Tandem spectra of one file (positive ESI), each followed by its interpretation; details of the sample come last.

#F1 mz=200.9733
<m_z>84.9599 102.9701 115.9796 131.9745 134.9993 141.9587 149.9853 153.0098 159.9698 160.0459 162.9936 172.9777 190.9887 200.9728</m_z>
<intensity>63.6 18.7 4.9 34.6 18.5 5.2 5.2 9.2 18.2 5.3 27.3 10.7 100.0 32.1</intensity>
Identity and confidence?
Likely calcium adduct ion: CaC8H3NO3+. Estimated probability 0.93. Elutes at 34 s.

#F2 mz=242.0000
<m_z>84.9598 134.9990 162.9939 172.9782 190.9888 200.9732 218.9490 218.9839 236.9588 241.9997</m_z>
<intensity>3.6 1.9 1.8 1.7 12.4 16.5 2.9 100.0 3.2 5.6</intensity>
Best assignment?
Likely inorganic or metal-containing ion. Estimated probability 0.80. Elutes at 34 s.

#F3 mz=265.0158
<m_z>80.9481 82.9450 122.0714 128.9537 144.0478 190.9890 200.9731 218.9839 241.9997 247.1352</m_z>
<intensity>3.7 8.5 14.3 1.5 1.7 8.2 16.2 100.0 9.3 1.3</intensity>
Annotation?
Likely metal adduct ion. Estimated probability 0.66. Elutes at 35 s.

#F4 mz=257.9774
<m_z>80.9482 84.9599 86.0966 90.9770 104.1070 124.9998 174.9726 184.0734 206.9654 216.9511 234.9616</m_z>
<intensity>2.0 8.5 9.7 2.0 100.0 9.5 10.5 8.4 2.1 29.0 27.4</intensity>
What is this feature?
Likely inorganic or metal-containing ion. This scan alone may not settle the call. Estimated probability 0.78. Elutes at 36 s.

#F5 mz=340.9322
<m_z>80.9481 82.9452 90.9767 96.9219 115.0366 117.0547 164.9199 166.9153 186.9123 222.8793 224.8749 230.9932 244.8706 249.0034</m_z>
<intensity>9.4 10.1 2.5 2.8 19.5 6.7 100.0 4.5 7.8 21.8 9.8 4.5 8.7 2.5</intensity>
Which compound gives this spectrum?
Likely inorganic or metal-containing ion. This scan alone may not settle the call. Estimated probability 0.78. Elutes at 36 s.

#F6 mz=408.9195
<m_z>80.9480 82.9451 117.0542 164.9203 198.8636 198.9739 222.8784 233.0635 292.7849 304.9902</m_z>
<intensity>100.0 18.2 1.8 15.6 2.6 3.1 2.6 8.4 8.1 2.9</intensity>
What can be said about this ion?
Likely inorganic or metal-containing ion. Estimated probability 0.80. Elutes at 37 s.

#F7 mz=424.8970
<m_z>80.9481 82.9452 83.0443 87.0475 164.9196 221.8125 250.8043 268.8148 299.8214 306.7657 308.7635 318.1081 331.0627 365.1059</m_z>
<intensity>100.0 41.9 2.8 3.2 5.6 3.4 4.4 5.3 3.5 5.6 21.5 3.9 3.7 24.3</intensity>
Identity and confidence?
Likely inorganic or metal-containing ion. Estimated probability 0.80. Elutes at 37 s.

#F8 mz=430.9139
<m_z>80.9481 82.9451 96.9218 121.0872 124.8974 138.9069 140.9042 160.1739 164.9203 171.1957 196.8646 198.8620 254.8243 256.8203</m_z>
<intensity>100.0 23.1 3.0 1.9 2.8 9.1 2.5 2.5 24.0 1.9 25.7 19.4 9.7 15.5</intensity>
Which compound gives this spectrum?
Likely inorganic or metal-containing ion. Estimated probability 0.80. Elutes at 37 s.

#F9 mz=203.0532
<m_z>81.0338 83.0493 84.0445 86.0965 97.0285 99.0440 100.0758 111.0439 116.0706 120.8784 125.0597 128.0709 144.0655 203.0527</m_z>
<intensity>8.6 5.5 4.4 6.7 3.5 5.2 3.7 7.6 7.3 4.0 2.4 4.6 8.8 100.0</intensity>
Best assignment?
Small ions: 125.0597 C7H9O2+, 111.0439 C6H7O2+, 99.0440 C5H7O2+, 97.0285 C5H5O2+, 84.0445 C4H6NO+, 83.0493 C5H7O+. No formula scored well. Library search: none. Elutes at 38 s.

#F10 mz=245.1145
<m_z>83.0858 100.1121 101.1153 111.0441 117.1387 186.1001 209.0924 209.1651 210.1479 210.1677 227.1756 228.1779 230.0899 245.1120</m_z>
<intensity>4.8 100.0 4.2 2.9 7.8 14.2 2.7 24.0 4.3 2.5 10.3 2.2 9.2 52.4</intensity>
<ion>"C6H11+" "C6H14N+" "" "" "" "" "" "" "" "" "" "" "" "C10H17N2O5+ (precursor)"</ion>
Which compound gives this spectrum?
[M+H]+ of C10H16N2O5, probably Palythine, COC1=C(NCC(=O)O)CC(O)(CO)CC1=N. Estimated probability 0.72. Elutes at 39 s.
Structure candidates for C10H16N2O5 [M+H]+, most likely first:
- Palythine, COC1=C(NCC(=O)O)CC(O)(CO)CC1=N (72%)
- other (28%)

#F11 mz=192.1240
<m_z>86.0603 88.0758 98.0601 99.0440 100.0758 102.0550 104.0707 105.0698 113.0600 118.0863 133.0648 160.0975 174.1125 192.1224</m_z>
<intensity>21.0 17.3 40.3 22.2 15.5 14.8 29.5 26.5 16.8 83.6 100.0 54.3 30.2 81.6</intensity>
<ion>"C4H8NO+" "C4H10NO+" "C5H8NO+" "C5H7O2+" "C5H10NO+" "C4H8NO2+" "C4H10NO2+" "" "C6H9O2+" "C5H12NO2+" "" "C7H14NO3+" "C8H16NO3+" "C8H18NO4+ (precursor)"</ion>
Which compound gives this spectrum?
Likely formula C8H17NO4 ([M+H]+, ion C8H18NO4+). Estimated probability 0.90. Elutes at 40 s.

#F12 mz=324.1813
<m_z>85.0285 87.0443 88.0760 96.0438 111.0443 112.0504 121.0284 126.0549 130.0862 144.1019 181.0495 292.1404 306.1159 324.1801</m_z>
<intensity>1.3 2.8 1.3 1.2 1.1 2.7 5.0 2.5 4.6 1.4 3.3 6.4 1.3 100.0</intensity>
<ion>"C4H5O2+" "C4H7O2+" "C4H10NO+" "C5H6NO+" "C6H7O2+" "" "C7H5O2+" "C6H8NO2+" "C6H12NO2+" "C7H14NO2+" "C9H9O4+" "" "" "C17H26NO5+ (precursor)"</ion>
Identity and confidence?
Likely formula C17H25NO5 ([M+H]+, ion C17H26NO5+). This scan alone may not settle the call. Estimated probability 0.71. Elutes at 42 s.

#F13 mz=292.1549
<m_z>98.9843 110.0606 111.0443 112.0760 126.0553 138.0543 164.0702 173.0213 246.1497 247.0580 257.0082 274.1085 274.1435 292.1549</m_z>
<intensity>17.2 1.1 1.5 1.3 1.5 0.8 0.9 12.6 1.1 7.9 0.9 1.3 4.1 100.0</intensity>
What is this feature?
Ion formula probably C16H22NO4+. Elutes at 43 s.

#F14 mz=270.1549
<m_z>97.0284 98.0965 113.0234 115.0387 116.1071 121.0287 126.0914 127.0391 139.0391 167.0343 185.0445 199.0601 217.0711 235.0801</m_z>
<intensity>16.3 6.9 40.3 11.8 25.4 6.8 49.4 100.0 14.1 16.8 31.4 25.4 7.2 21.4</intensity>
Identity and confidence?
Small ions: 116.1071 C6H14NO+. No formula scored well. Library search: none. Elutes at 44 s.

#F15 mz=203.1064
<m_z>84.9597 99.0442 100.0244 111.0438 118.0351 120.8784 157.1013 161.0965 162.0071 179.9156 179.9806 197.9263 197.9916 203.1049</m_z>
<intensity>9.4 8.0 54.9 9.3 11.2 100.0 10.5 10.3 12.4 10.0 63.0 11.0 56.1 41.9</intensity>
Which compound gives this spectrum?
Losses from the precursor: C2H2O to 161.0965, CH2O2 to 157.1013. Small ions: 157.1013 C12H13+, 111.0438 C6H7O2+, 99.0442 C5H7O2+. No formula scored well. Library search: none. Elutes at 46 s.

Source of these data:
Source given for the study: environmental samples
Mass spectrometer: Q Exactive
Preparation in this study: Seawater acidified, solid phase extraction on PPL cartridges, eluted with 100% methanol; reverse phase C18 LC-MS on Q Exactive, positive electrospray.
Extract: solid phase extraction (PPL), methanol
Method: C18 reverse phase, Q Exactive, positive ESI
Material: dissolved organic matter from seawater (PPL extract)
Study: Lab ETNP 2017 and 2018
Tags: DOM, marine metabolomes
